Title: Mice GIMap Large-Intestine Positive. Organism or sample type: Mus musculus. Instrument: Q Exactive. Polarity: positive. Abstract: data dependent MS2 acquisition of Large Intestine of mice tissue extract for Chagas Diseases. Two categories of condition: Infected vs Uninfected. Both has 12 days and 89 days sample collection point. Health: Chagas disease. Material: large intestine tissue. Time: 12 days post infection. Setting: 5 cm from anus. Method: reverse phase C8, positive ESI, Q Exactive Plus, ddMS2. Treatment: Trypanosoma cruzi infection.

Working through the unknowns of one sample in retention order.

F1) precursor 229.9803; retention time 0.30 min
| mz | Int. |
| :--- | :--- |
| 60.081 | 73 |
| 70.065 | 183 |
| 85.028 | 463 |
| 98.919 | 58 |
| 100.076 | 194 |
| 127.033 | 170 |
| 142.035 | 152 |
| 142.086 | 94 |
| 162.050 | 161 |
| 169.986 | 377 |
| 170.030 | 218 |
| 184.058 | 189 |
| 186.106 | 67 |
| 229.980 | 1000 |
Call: Unknown.

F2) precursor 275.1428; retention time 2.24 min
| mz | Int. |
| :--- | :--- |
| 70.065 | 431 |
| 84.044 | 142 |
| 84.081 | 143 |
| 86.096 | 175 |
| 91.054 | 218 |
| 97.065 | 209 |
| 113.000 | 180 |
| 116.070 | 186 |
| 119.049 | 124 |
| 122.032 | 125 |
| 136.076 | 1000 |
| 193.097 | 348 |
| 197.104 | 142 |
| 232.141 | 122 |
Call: Low-mass fragments fit 116.070 C5H10NO2+, 97.065 C6H9O+, 91.054 C7H7+, 86.096 C5H12N+, 84.081 C5H10N+, 84.044 C4H6NO+, 70.065 C4H8N+. Often a marker: 91.054 (benzyl or tropylium), 86.096 (leucine or isoleucine immonium), 70.065 (proline immonium); isomers are possible. Formula candidates: C12H23N2O3S+ 0.12.

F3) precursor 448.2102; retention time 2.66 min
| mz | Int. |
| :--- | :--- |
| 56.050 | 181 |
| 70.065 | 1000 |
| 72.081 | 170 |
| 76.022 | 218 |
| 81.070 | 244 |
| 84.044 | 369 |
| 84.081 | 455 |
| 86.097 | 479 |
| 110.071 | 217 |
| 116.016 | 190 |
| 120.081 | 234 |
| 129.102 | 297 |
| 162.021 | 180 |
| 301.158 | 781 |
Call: Low-mass fragments fit 129.102 C6H13N2O+, 120.081 C8H10N+, 110.071 C5H8N3+, 86.097 C5H12N+, 84.081 C5H10N+, 84.044 C4H6NO+, 81.070 C6H9+, 72.081 C4H10N+, 70.065 C4H8N+, 56.050 C3H6N+. Often a marker: 120.081 (phenylalanine immonium), 110.071 (histidine immonium), 86.097 (leucine or isoleucine immonium); isomers are possible. Formula candidates: C19H34N3O7S+ 0.11.

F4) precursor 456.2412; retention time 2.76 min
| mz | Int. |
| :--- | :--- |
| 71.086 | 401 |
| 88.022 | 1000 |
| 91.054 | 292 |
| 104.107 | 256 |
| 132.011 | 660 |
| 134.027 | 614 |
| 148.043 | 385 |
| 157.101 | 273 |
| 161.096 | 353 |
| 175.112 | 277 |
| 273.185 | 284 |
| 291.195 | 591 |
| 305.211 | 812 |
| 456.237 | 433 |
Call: Ion formula C23H38NO6S+; adduct and structure open. This scan alone may not settle the call.
Assigned peaks: 71.086 C5H11+; 88.022 C3H6NS+; 91.054 C7H7+; 104.107 C5H14NO+; 132.011 C4H6NO2S+; 134.027 C4H8NO2S+; 148.043 C5H10NO2S+; 157.101 C12H13+; 161.096 C11H13O+; 175.112 C12H15O+; 273.185 C18H25O2+; 291.195 C18H27O3+; 305.211 C19H29O3+; 456.237 C23H38NO6S+ (precursor)

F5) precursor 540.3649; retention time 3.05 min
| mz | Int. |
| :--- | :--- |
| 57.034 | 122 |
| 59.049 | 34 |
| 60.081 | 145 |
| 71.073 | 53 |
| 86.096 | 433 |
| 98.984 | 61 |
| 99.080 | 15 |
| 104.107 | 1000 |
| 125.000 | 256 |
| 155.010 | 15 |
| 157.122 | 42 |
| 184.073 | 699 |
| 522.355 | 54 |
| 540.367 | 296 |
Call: Likely formula C26H54NO8P ([M+H]+, ion C26H55NO8P+). Likely class: Glycerophospholipids.
Assigned peaks: 57.034 C3H5O+; 60.081 C3H10N+; 86.096 C5H12N+; 98.984 H4O4P+; 104.107 C5H14NO+; 125.000 C2H6O4P+; 157.122 C9H17O2+; 184.073 C5H15NO4P+; 522.355 C26H53NO7P+ (loss of H2O); 540.367 C26H55NO8P+ (precursor)

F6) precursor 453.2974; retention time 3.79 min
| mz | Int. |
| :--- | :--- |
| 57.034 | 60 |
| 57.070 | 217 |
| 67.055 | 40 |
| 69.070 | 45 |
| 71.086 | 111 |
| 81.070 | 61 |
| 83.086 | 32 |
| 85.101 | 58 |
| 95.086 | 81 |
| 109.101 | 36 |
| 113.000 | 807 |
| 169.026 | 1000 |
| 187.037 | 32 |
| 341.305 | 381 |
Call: [M+H]+ of C22H45O7P; a weak lead is CCCCCCCCCCCCCCCCCC(=O)OCC(O)COP(=O)(O)OC or something close to it.
Structure candidates for C22H45O7P [M+H]+, most likely first: CCCCCCCCCCCCCCCCCC(=O)OCC(O)COP(=O)(O)OC: 0.65; CCCCCCCCCCCCCCCCCC(=O)OC(CO)COP(=O)(O)OC (in silico): 0.03; none of these: 0.32
Assigned peaks: 57.034 C3H5O+; 57.070 C4H9+; 69.070 C5H9+; 71.086 C5H11+; 81.070 C6H9+; 85.101 C6H13+; 95.086 C7H11+; 113.000 CH6O4P+; 169.026 C4H10O5P+; 341.305 C21H41O3+

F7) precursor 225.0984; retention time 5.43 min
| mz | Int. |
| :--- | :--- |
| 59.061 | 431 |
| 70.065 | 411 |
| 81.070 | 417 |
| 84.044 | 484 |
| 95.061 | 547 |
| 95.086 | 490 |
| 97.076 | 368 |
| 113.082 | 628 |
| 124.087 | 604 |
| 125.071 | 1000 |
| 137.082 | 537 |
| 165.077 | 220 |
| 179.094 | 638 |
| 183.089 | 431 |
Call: Tentative composition C9H13N4O3+.
Assigned peaks: 59.061 C2H7N2+; 70.065 C4H8N+; 81.070 C6H9+; 84.044 C4H6NO+; 95.061 C5H7N2+; 95.086 C7H11+; 97.076 C5H9N2+; 113.082 C4H9N4+; 124.087 C6H10N3+; 125.071 C6H9N2O+; 137.082 C6H9N4+ (loss of C3H4O3); 165.077 C7H9N4O+ (loss of C2H4O2); 179.094 C8H11N4O+ (loss of CH2O2)

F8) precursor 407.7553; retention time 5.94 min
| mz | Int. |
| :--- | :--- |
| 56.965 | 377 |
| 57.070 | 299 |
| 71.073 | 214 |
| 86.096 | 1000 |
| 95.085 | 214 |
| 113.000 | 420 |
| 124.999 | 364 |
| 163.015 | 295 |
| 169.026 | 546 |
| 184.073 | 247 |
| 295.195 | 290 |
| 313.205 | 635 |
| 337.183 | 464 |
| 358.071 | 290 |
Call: Low-mass fragments fit 95.085 C7H11+, 86.096 C5H12N+, 57.070 C4H9+.

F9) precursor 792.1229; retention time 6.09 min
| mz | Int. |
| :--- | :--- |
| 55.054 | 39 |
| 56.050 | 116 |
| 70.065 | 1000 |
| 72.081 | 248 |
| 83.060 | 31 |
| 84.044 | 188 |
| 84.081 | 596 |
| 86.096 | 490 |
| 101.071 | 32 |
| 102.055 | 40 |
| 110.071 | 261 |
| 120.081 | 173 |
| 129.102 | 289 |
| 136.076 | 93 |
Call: Low-mass fragments fit 136.076 C8H10NO+, 129.102 C6H13N2O+, 120.081 C8H10N+, 110.071 C5H8N3+, 86.096 C5H12N+, 84.081 C5H10N+, 84.044 C4H6NO+, 72.081 C4H10N+, 70.065 C4H8N+, 56.050 C3H6N+. Often a marker: 120.081 (phenylalanine immonium), 110.071 (histidine immonium), 86.096 (leucine or isoleucine immonium); isomers are possible.
